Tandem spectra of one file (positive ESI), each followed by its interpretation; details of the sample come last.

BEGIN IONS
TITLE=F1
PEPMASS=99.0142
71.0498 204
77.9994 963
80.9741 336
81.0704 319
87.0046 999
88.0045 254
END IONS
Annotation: No confident formula. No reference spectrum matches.

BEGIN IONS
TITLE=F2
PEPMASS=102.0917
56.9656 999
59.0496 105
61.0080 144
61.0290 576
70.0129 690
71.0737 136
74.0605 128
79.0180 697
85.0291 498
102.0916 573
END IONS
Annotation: Best ion formula, uncertain: C5H12NO+. The call may need more than this one scan. Some main peaks are unassigned, so the spectrum may be mixed.

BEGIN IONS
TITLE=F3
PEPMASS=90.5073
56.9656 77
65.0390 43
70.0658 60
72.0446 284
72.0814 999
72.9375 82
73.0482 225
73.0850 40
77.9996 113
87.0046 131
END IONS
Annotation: No confident formula. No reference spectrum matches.

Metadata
Organism listed for the study: Rattus norvegicus
MS platform: Thermo Q Exactive HF-X Orbitrap
Method: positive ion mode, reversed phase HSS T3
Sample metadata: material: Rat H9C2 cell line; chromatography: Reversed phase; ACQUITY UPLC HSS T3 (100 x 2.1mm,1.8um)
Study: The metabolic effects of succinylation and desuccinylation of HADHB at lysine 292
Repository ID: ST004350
